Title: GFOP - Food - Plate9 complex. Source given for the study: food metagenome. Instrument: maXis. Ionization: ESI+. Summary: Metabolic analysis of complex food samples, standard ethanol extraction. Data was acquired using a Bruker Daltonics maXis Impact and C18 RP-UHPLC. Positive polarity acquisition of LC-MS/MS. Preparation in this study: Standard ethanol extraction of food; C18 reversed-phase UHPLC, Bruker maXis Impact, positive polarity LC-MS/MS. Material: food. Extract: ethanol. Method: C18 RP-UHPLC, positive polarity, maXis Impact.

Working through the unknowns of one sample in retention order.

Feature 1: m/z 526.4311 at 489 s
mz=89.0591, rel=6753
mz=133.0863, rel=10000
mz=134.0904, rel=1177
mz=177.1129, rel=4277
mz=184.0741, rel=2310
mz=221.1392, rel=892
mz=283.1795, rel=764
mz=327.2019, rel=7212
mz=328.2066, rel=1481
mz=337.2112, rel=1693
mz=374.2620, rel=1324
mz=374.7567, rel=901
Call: Ion C27H60NO8+, likely [M+NH4]+ of C27H56O8; structure open. Class: Organooxygen compounds. This scan alone may not settle the call.
Assigned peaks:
327.2019 = C14H31O8+
Ranked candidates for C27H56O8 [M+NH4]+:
CCCCCCCCCCCCCOCCOCCOCCOCCOCCOCCOCCO, p=15%
CCCCCCCCCCCC(C)OCCOCCOCCOCCOCCOCCOCCO (in silico), p=8%
something else, p=77%

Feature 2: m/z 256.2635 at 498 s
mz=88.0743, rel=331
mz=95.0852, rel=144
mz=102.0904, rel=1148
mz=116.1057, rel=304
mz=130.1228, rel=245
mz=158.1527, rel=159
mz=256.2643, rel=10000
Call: Likely Palmitamide, CCCCCCCCCCCCCCCC(N)=O or a close isomer (C16H33NO, [M+H]+). Class: Fatty Acyls.
Assigned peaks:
95.0852 = C7H11+
102.0904 = C5H12NO+
130.1228 = C7H16NO+
158.1527 = C9H20NO+
256.2643 = C16H34NO+ (precursor)
Ranked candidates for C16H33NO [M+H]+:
Palmitamide, CCCCCCCCCCCCCCCC(N)=O, p=75%
something else, p=25%

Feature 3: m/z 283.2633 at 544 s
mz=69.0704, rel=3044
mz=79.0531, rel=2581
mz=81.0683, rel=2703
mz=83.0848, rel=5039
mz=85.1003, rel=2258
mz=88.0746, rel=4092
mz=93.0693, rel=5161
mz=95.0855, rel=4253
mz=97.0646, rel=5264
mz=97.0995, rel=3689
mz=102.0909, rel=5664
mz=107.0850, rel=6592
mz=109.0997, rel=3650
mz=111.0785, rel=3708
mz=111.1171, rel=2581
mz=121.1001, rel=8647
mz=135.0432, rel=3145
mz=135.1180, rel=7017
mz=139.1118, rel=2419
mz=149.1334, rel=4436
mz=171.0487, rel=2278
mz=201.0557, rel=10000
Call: Low-mass fragments fit 139.1118 C9H15O+, 111.1171 C8H15+, 95.0855 C7H11+, 85.1003 C6H13+, 83.0848 C6H11+, 69.0704 C5H9+.

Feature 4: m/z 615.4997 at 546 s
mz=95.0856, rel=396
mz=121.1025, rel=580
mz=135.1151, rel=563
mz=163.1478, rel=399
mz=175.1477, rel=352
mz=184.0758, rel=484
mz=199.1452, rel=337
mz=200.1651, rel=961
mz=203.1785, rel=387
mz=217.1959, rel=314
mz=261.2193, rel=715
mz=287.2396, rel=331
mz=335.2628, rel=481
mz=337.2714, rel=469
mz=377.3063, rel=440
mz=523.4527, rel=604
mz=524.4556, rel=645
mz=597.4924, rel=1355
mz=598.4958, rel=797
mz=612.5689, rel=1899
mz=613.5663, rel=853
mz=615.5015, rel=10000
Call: Low-mass fragments fit 163.1478 C12H19+, 95.0856 C7H11+.

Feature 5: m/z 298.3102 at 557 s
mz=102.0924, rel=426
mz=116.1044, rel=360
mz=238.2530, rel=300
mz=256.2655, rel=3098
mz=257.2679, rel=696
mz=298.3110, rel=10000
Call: Ion formula C19H40NO+; adduct and structure open. This scan alone may not settle the call.

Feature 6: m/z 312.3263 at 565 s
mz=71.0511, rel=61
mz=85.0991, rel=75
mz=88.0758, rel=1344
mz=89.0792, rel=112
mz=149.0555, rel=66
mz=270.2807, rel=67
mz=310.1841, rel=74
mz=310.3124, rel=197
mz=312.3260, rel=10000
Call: Ion C20H42NO+, likely [M+H]+ of C20H41NO; structure open. This scan alone may not settle the call.
Assigned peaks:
88.0758 = C4H10NO+
312.3260 = C20H42NO+ (precursor)
Ranked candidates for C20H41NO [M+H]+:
N-hexadecylbutanamide, CCCCCCCCCCCCCCCCNC(=O)CCC, p=14%
N-hexadecyl-2-methylpropanamide, CCCCCCCCCCCCCCCCNC(=O)C(C)C, p=5%
4-hexadecylmorpholine, CCCCCCCCCCCCCCCCN1CCOCC1, p=4%
something else, p=77%

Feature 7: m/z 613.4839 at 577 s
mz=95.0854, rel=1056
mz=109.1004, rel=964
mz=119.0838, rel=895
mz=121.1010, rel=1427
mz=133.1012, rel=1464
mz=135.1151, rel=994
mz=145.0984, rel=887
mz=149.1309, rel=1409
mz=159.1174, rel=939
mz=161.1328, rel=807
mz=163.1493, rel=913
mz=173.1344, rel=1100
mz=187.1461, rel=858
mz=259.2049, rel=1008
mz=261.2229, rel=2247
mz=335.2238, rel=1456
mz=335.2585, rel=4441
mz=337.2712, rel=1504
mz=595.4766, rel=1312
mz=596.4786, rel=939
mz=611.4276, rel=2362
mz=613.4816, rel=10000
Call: Ion formula C39H65O5+; adduct and structure open. This scan alone may not settle the call.

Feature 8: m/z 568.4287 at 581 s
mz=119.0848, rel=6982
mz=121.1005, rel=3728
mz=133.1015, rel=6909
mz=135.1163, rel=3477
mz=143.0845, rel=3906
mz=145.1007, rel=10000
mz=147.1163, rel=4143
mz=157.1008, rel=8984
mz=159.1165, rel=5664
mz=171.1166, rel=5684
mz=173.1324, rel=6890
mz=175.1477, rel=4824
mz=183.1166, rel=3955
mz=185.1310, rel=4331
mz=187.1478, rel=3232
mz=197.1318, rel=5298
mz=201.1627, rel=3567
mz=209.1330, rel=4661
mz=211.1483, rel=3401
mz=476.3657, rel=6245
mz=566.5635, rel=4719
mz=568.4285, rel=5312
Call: Low-mass fragments fit 173.1324 C13H17+, 171.1166 C13H15+, 159.1165 C12H15+, 157.1008 C12H13+, 147.1163 C11H15+, 145.1007 C11H13+, 143.0845 C11H11+, 135.1163 C10H15+, 133.1015 C10H13+, 121.1005 C9H13+, 119.0848 C9H11+. Tentative formulas, best first: C36H59NO2P+, score 0.08.

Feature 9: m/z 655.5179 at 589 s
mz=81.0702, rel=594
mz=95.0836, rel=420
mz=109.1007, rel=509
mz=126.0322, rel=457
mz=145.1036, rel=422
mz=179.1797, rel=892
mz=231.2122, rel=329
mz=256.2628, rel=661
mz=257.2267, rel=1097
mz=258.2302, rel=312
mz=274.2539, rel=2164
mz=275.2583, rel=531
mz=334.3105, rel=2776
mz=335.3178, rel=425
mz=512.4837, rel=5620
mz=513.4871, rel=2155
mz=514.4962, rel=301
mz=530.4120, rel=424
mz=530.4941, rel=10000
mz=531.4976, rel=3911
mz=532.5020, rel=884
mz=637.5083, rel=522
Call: Low-mass fragments fit 109.1007 C8H13+, 81.0702 C6H9+.

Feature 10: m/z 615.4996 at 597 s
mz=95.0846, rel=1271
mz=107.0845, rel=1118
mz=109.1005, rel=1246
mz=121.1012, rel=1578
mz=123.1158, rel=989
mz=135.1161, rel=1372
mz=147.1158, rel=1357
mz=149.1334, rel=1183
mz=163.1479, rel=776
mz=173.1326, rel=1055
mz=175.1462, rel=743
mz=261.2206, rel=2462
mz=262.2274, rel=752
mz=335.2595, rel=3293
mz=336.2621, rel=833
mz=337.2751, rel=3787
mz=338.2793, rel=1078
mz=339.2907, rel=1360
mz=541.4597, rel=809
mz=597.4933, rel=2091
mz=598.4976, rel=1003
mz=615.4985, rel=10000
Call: Ion formula C39H67O5+; adduct and structure open. Class: Glycerolipids.
Assigned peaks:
95.0846 = C7H11+
107.0845 = C8H11+
109.1005 = C8H13+
121.1012 = C9H13+
123.1158 = C9H15+
135.1161 = C10H15+
147.1158 = C11H15+
163.1479 = C12H19+
173.1326 = C13H17+
261.2206 = C18H29O+
262.2274 = C18H30O+•
541.4597 = C36H61O3+
615.4985 = C39H67O5+ (precursor)

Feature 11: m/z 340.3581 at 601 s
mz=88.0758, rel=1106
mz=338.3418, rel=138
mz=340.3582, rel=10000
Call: Ion C22H46NO+, likely [M+H]+ of C22H45NO; structure open.
Assigned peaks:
88.0758 = C4H10NO+
340.3582 = C22H46NO+ (precursor)
Ranked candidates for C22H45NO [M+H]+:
N-octadecylbutanamide, CCCCCCCCCCCCCCCCCCNC(=O)CCC, p=11%
4-octadecylmorpholine, CCCCCCCCCCCCCCCCCCN1CCOCC1, p=6%
2-methyl-N-octadecylpropanamide, CCCCCCCCCCCCCCCCCCNC(=O)C(C)C, p=3%
something else, p=80%

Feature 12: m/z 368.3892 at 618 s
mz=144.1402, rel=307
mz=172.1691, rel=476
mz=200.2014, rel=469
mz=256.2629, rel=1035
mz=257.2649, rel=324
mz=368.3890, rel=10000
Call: Tentatively N-octylhexadecanamide, CCCCCCCCCCCCCCCC(=O)NCCCCCCCC or a related isomer (C24H49NO, [M+H]+). Class: Fatty Acyls.
Assigned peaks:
172.1691 = C10H22NO+
200.2014 = C12H26NO+
256.2629 = C16H34NO+
368.3890 = C24H50NO+ (precursor)
Ranked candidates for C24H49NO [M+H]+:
N-octylhexadecanamide, CCCCCCCCCCCCCCCC(=O)NCCCCCCCC, p=55%
N-dodecyldodecanamide, CCCCCCCCCCCCNC(=O)CCCCCCCCCCC, p=7%
amylamine-C19:0, CCCCCCCCCCCCCCCCCCC(=O)NCCCCC, p=6%
14-methyl-N-octylpentadecanamide, CCCCCCCCNC(=O)CCCCCCCCCCCCC(C)C, p=3%
something else, p=29%

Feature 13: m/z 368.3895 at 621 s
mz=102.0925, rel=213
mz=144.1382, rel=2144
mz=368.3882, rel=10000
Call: Ion formula C24H50NO+; adduct and structure open.
Assigned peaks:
144.1382 = C8H18NO+
368.3882 = C24H50NO+ (precursor)
Ranked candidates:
cethexonium, CCCCCCCCCCCCCCCC[N+](C)(C)C1CCCCC1O as [M]+, p=10%
N-hexadecyloctanamide, CCCCCCCCCCCCCCCCNC(=O)CCCCCCC as [M+H]+, p=8%
something else, p=82%

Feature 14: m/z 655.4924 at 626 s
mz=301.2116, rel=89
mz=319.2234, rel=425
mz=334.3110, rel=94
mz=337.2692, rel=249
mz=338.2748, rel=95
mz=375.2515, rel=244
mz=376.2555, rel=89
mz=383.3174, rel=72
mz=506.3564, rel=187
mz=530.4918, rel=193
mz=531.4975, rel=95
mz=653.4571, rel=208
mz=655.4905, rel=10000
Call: Ion formula probably C39H68NaO6+.
Assigned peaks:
301.2116 = C18H30NaO2+
319.2234 = C18H32NaO3+
337.2692 = C19H38NaO3+
655.4905 = C39H68NaO6+ (precursor)

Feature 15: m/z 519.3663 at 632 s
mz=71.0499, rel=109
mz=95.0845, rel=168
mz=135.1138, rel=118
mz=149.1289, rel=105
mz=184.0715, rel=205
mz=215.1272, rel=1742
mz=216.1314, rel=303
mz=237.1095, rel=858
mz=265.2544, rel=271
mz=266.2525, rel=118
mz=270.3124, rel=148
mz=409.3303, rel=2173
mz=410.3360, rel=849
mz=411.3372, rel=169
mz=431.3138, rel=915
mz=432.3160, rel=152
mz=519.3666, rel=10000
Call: Ion formula probably C29H52NaO6+.
Assigned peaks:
71.0499 = C4H7O+
95.0845 = C7H11+
215.1272 = C11H19O4+
237.1095 = C11H18NaO4+
519.3666 = C29H52NaO6+ (precursor)

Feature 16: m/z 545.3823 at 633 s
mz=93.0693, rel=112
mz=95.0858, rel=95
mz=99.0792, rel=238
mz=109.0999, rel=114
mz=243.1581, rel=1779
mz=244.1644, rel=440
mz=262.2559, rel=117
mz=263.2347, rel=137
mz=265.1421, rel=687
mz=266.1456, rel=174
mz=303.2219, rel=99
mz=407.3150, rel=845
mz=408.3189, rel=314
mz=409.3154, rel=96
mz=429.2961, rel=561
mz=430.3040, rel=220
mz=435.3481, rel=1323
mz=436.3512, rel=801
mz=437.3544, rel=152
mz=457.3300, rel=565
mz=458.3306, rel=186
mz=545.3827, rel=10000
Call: Ion formula probably C31H54NaO6+.
Assigned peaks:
93.0693 = C7H9+
95.0858 = C7H11+
243.1581 = C13H23O4+
263.2347 = C16H32NaO+
265.1421 = C15H21O4+
407.3150 = C25H43O4+
429.2961 = C25H42NaO4+
430.3040 = C25H43NaO4+•
435.3481 = C27H47O4+
545.3827 = C31H54NaO6+ (precursor)

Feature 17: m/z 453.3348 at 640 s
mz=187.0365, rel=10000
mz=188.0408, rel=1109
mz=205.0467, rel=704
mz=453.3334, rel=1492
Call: Ion formula probably C28H46NaO3+.
Assigned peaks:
187.0365 = C9H8NaO3+
453.3334 = C28H46NaO3+ (precursor)
Ranked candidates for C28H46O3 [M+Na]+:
Cc1c(O)cc2c(c1C=O)OC(C)(CCCC(C)CCCC(C)CCCC(C)C)CC2, p=11%
Cc1cc(O)c(C=O)c2c1OC(C)(CCCC(C)CCCC(C)CCCC(C)C)CC2, p=10%
CC(=O)c1c(O)ccc2c1OC(C)(CCCC(C)CCCC(C)CCCC(C)C)CC2, p=6%
CC(=O)c1cc2c(cc1O)OC(C)(CCCC(C)CCCC(C)CCCC(C)C)CC2, p=4%
something else, p=69%

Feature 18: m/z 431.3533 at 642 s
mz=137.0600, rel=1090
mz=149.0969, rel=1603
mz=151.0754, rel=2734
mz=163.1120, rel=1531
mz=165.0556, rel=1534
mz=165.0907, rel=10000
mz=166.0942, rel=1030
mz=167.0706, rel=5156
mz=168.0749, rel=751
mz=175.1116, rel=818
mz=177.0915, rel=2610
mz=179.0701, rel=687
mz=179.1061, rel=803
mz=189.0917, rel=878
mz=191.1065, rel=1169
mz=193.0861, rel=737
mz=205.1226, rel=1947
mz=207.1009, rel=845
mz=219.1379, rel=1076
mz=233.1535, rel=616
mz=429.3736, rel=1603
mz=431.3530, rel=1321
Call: Ion formula probably C28H47O3+. This scan alone may not settle the call.
Assigned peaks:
137.0600 = C8H9O2+
151.0754 = C9H11O2+
163.1120 = C11H15O+
165.0907 = C10H13O2+
167.0706 = C9H11O3+
175.1116 = C12H15O+
177.0915 = C11H13O2+
179.0701 = C10H11O3+
179.1061 = C11H15O2+
189.0917 = C12H13O2+
191.1065 = C12H15O2+
193.0861 = C11H13O3+
205.1226 = C13H17O2+
207.1009 = C12H15O3+
219.1379 = C14H19O2+
233.1535 = C15H21O2+
431.3530 = C28H47O3+ (precursor)
Ranked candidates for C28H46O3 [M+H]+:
CC1=C(C)C2=C(CCC(C)(CCCC(C)CCCC(C)CCCC(C)C)O2)C(=O)C1=O, p=7%
CC(=CCC1=C(O)C(C)=C(C)C(=O)C1=O)CCCC(C)CCCC(C)CCCC(C)C, p=4%
Cc1c(O)cc2c(c1C)OC(C)(CCCC(C)CCCC(C)CCCC(C)C)CC2=O, p=3%
something else, p=86%

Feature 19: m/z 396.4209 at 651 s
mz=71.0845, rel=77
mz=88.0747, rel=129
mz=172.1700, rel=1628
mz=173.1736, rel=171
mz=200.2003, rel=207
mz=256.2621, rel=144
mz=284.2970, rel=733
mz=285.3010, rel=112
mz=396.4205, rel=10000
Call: Tentatively N-octyloctadecanamide, CCCCCCCCCCCCCCCCCC(=O)NCCCCCCCC or a related isomer (C26H53NO, [M+H]+). Class: Fatty Acyls.
Assigned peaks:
71.0845 = C5H11+
88.0747 = C4H10NO+
172.1700 = C10H22NO+
200.2003 = C12H26NO+
256.2621 = C16H34NO+
396.4205 = C26H54NO+ (precursor)
Ranked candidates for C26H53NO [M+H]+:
N-octyloctadecanamide, CCCCCCCCCCCCCCCCCC(=O)NCCCCCCCC, p=13%
N-hexadecyldecanamide, CCCCCCCCCCCCCCCCNC(=O)CCCCCCCCC, p=12%
16-methyl-N-octylheptadecanamide, CCCCCCCCNC(=O)CCCCCCCCCCCCCCC(C)C, p=7%
N,N-dioctyldecanamide, CCCCCCCCCC(=O)N(CCCCCCCC)CCCCCCCC, p=4%
something else, p=64%

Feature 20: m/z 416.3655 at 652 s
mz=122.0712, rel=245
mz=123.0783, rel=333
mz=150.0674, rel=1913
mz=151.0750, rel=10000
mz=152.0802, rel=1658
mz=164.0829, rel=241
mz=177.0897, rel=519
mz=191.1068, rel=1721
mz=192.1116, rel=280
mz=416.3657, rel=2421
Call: Tentative formulas, best first: C24H51NO2P+, score 0.16.

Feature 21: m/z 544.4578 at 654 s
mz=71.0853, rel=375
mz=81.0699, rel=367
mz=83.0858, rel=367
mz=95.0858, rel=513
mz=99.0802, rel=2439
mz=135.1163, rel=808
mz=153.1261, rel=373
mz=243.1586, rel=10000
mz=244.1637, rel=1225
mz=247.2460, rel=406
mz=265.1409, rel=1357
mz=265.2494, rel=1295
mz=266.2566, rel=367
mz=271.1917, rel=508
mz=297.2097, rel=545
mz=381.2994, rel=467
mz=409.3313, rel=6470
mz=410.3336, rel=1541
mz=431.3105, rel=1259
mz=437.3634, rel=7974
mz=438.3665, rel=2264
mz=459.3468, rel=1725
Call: Ion formula probably C31H62NO6+.

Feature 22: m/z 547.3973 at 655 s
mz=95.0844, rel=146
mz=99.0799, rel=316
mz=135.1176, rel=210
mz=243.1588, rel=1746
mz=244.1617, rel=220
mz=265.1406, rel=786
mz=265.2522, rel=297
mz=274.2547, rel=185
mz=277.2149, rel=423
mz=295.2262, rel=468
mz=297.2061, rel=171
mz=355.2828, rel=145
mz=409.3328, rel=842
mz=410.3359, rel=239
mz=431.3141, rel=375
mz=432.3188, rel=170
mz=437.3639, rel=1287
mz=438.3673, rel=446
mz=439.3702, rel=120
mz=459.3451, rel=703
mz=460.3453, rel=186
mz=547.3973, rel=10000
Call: Ion formula probably C31H56NaO6+.
Assigned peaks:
95.0844 = C7H11+
99.0799 = C6H11O+
243.1588 = C13H23O4+
265.1406 = C13H22NaO4+
265.2522 = C18H33O+
277.2149 = C18H29O2+
295.2262 = C18H31O3+
297.2061 = C17H29O4+
431.3141 = C25H44NaO4+
437.3639 = C27H49O4+
547.3973 = C31H56NaO6+ (precursor)
